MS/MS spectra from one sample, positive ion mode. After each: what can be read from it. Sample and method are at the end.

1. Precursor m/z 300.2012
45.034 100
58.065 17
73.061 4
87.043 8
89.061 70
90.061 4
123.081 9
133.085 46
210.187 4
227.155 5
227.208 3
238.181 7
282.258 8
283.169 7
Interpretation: [M+NH4]+ of C12H26O7, probably Hexaethylene glycol, OCCOCCOCCOCCOCCOCCO. (p = 0.89).
Peaks:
45.034 C2H5O+
89.061 C4H9O2+ (piece *CCOCCO)
133.085 C6H13O3+ (piece *CCOCCOCCO)
Chance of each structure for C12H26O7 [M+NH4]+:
Hexaethylene glycol, OCCOCCOCCOCCOCCOCCO, p=89%
other, p=11%

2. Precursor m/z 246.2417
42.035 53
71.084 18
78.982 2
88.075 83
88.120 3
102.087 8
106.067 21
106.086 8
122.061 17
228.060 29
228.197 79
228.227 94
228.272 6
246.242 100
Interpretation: Ion C14H32NO2+, likely [M+H]+ of C14H31NO2; structure open.

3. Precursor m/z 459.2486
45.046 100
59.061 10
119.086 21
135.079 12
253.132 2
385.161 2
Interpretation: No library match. No confident formula. Small ions: 119.086 C9H11+, 59.061 C2H7N2+.

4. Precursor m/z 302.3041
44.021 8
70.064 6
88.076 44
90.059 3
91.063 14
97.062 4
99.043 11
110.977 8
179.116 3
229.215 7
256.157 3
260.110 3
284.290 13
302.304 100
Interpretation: Composition C18H40NO2+; not identified further. (p = 0.92).
Peaks:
70.064 C4H8N+
88.076 C4H10NO+
229.215 C14H29O2+
302.304 C18H40NO2+ precursor
Chance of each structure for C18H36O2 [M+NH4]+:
stearic acid, CCCCCCCCCCCCCCCCCC(=O)O, p=29%
other, p=71%

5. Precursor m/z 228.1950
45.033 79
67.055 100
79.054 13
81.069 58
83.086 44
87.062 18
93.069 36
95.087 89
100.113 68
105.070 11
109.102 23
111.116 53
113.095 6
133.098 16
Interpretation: Ion C13H26NO2+, likely [M+H]+ of C13H25NO2; structure open. (p = 0.79).
Peaks:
45.033 C2H5O+
67.055 C5H7+
79.054 C6H7+
81.069 C6H9+
83.086 C6H11+
93.069 C7H9+
100.113 C6H14N+
105.070 C8H9+
111.116 C8H15+
113.095 C7H13O+

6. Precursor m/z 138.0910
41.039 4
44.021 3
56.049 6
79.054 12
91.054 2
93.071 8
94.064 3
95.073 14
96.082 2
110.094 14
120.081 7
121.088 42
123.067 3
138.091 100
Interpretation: Ion C8H12NO+, likely [M+H]+ of C8H11NO; structure open. (p = 0.73).
Peaks:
41.039 C3H5+
56.049 C3H6N+
79.054 C6H7+
91.054 C7H7+
93.071 C7H9+
94.064 C6H8N+
120.081 C8H10N+
121.088 C8H11N+•
138.091 C8H12NO+ precursor
Chance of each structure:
2,4,6-Trimethylpyridine 1-oxide, Cc1cc(C)[n+]([O-])c(C)c1 as [M+H]+, p=25%
1-hydroxy-2,4,5-trimethylpyridin-1-ium, Cc1cc(C)[n+](O)cc1C as [M]+, p=13%
1-hydroxy-2,3,6-trimethylpyridin-1-ium, Cc1ccc(C)[n+](O)c1C as [M]+, p=9%
1-hydroxy-2,3,4-trimethylpyridin-1-ium, Cc1cc[n+](O)c(C)c1C as [M]+, p=7%
2,3,5-trimethyl-1-oxidopyridin-1-ium, Cc1cc(C)c(C)[n+]([O-])c1 as [M+H]+, p=4%
other, p=42%

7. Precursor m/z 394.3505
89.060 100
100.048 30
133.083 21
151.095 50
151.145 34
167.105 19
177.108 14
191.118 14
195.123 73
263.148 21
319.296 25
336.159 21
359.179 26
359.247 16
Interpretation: Ion formula probably C21H48NO5+. Much of the strong signal is not assigned to this ion.

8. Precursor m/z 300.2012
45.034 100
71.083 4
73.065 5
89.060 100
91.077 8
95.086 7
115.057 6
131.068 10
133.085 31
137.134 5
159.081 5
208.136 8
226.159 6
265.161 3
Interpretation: [M+NH4]+ of C12H26O7, probably Hexaethylene glycol, OCCOCCOCCOCCOCCOCCO. (p = 0.88).
Peaks:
45.034 C2H5O+
73.065 C4H9O+
89.060 C4H9O2+ (piece *CCOCCO)
95.086 C7H11+
133.085 C6H13O3+ (piece *CCOCCOCCO)
159.081 C11H11O+
Chance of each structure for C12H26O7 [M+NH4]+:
Hexaethylene glycol, OCCOCCOCCOCCOCCOCCO, p=88%
other, p=12%

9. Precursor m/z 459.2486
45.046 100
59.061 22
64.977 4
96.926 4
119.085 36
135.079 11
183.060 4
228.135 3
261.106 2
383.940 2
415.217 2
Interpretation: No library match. Candidate ion formulas, none certain: C25H35N2O6+ (score 0.25, explains 79%). Small ions: 119.085 C9H11+, 59.061 C2H7N2+.

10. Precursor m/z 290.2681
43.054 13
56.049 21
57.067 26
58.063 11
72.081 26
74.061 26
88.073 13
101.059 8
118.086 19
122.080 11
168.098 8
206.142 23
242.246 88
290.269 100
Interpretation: Tentatively N,N-bis(2-hydroxyethyl)dodecan-1-amine oxide, CCCCCCCCCCCC[N+]([O-])(CCO)CCO or a related isomer (C16H35NO3, [M+H]+). Likely class: Organonitrogen compounds. (p = 0.64).
Peaks:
43.054 C3H7+
56.049 C3H6N+
72.081 C4H10N+
74.061 C3H8NO+
101.059 C5H9O2+
118.086 C5H12NO2+
122.080 C4H12NO3+
242.246 C15H32NO+
290.269 C16H36NO3+ precursor
Chance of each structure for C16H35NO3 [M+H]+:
N,N-bis(2-hydroxyethyl)dodecan-1-amine oxide, CCCCCCCCCCCC[N+]([O-])(CCO)CCO, p=64%
other, p=36%

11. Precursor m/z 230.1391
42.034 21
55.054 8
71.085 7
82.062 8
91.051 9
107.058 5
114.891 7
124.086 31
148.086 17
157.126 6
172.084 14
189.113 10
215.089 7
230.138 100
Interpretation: Ion formula probably C12H16N5+. (p = 0.67).
Peaks:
42.034 C2H4N+
55.054 C4H7+
71.085 C5H11+
124.086 C6H10N3+
148.086 C8H10N3+
189.113 C10H13N4+
230.138 C12H16N5+ precursor

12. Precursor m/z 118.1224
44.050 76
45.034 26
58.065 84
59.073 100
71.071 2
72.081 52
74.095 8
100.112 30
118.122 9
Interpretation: [M+H]+ of C6H15NO, probably N,N-Diethylethanolamine, CCN(CC)CCO. Likely class: Organonitrogen compounds. (p = 0.80).
Peaks:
44.050 C2H6N+
45.034 C2H5O+
58.065 C3H8N+
72.081 C4H10N+
100.112 C6H14N+
118.122 C6H16NO+ precursor
Chance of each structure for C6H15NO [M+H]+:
N,N-Diethylethanolamine, CCN(CC)CCO, p=80%
other, p=20%

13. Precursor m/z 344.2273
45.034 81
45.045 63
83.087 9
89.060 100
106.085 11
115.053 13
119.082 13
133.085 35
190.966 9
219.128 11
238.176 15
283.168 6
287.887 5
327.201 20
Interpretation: Tentatively heptaethylene glycol, OCCOCCOCCOCCOCCOCCOCCO (C14H30O8, [M+NH4]+). This spectrum alone may not be enough to confirm it. (p = 0.51).
Peaks:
45.034 C2H5O+
89.060 C4H9O2+
115.053 C9H7+
133.085 C6H13O3+
327.201 C14H31O8+
Chance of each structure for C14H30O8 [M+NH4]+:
heptaethylene glycol, OCCOCCOCCOCCOCCOCCOCCO, p=51%
other, p=49%

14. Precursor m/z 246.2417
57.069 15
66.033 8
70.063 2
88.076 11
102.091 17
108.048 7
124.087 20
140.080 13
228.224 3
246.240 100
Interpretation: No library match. No confident formula. Small ions: 88.076 C4H10NO+, 57.069 C4H9+.

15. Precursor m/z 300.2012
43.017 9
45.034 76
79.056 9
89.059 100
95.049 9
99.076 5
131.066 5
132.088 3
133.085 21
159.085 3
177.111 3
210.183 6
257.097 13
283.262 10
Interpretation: [M+NH4]+ of C12H26O7, probably Hexaethylene glycol, OCCOCCOCCOCCOCCOCCO. (p = 0.88).
Peaks:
43.017 C2H3O+
45.034 C2H5O+
89.059 C4H9O2+ (piece *CCOCCO)
95.049 C6H7O+
133.085 C6H13O3+ (piece *CCOCCOCCO)
Chance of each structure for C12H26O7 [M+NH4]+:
Hexaethylene glycol, OCCOCCOCCOCCOCCOCCO, p=88%
other, p=12%

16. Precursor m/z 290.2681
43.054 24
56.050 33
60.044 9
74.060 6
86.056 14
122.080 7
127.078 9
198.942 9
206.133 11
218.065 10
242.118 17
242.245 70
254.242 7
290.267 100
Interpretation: Composition C16H36NO3+; not identified further. A better scan would help confirm this.

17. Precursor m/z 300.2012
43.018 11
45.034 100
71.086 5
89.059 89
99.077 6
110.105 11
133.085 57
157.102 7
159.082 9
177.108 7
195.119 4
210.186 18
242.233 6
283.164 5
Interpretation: [M+NH4]+ of C12H26O7, probably Hexaethylene glycol, OCCOCCOCCOCCOCCOCCO. (p = 0.88).
Peaks:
43.018 C2H3O+
45.034 C2H5O+
71.086 C5H11+
89.059 C4H9O2+ (piece *CCOCCO)
133.085 C6H13O3+ (piece *CCOCCOCCO)
Chance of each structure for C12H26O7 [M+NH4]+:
Hexaethylene glycol, OCCOCCOCCOCCOCCOCCO, p=88%
other, p=12%

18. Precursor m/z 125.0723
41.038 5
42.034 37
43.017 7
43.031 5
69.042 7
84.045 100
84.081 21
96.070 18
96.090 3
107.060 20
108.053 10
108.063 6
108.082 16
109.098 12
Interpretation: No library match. No confident formula. Small ions: 84.045 C4H6NO+, 42.034 C2H4N+, 41.038 C3H5+.

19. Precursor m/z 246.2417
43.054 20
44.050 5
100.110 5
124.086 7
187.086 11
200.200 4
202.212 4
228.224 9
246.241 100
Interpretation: Ion formula probably C14H32NO2+.

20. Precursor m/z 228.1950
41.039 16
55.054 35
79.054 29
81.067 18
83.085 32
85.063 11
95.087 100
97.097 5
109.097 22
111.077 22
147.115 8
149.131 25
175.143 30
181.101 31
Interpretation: Ion formula probably C13H26NO2+. This spectrum alone may not be enough to confirm it.

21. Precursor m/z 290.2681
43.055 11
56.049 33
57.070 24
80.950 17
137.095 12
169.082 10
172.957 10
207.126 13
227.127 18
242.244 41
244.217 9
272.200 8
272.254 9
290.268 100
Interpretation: Ion formula probably C16H36NO3+. This spectrum alone may not be enough to confirm it.

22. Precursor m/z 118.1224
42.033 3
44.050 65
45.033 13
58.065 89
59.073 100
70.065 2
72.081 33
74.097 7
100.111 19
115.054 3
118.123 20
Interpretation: [M+H]+ of C6H15NO, probably N,N-Diethylethanolamine, CCN(CC)CCO. Likely class: Organonitrogen compounds. (p = 0.80).
Peaks:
44.050 C2H6N+
45.033 C2H5O+
58.065 C3H8N+
72.081 C4H10N+
74.097 C4H12N+
100.111 C6H14N+
118.123 C6H16NO+ precursor
Chance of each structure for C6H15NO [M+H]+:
N,N-Diethylethanolamine, CCN(CC)CCO, p=80%
other, p=20%

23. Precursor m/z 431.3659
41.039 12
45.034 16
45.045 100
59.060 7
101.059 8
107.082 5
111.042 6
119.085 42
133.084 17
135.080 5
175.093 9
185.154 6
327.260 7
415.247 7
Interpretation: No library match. No confident formula. Small ions: 119.085 C9H11+, 59.060 C2H7N2+, 45.034 C2H5O+, 41.039 C3H5+.

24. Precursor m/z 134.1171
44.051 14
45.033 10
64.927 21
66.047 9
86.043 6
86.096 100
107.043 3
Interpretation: Ion C6H16NO2+, likely [M+H]+ of C6H15NO2; structure open. (p = 0.90).
Peaks:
44.051 C2H6N+
45.033 C2H5O+
86.096 C5H12N+

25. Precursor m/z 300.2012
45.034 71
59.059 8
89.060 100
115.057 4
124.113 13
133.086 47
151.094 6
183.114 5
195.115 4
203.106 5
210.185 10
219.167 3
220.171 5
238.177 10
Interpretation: [M+NH4]+ of C12H26O7, probably Hexaethylene glycol, OCCOCCOCCOCCOCCOCCO. (p = 0.88).
Peaks:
45.034 C2H5O+
89.060 C4H9O2+ (piece *CCOCCO)
133.086 C6H13O3+ (piece *CCOCCOCCO)
Chance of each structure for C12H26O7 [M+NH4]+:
Hexaethylene glycol, OCCOCCOCCOCCOCCOCCO, p=88%
other, p=12%

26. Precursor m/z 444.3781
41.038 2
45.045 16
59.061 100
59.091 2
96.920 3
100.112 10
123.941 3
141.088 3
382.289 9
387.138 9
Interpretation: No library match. Candidate ion formulas, none certain: C24H50N3O4+ (score 0.54, explains 56%). If right, neutral C24H49N3O4, [M+H]+. Under C24H50N3O4+: peaks explained: 100.112 C6H14N+, 59.061 C2H7N2+.

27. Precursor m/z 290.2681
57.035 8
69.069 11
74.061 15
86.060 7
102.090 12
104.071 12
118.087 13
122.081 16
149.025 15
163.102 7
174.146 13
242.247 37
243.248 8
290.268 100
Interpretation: Ion C16H36NO3+, likely [M+H]+ of C16H35NO3; structure open. Likely class: Organonitrogen compounds. (p = 0.84).
Peaks:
69.069 C5H9+
74.061 C3H8NO+
86.060 C4H8NO+
102.090 C5H12NO+
104.071 C4H10NO2+
122.081 C4H12NO3+
242.247 C15H32NO+
290.268 C16H36NO3+ precursor
Chance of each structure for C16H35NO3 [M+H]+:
N,N-bis(2-hydroxyethyl)dodecan-1-amine oxide, CCCCCCCCCCCC[N+]([O-])(CCO)CCO, p=39%
other, p=61%

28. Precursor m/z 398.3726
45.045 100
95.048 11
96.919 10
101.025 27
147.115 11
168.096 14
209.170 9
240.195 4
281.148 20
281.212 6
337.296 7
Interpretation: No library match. Candidate ion formulas, none certain: C23H48N3O2+ (score 0.16, explains 41%).

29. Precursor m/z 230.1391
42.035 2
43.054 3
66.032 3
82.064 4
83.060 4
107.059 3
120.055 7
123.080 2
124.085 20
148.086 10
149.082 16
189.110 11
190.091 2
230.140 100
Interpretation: Composition C12H16N5+; not identified further. A better scan would help confirm this.

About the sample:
Species: Homo sapiens
Acquired on: 6545 Q-TOF LC/MS
Study: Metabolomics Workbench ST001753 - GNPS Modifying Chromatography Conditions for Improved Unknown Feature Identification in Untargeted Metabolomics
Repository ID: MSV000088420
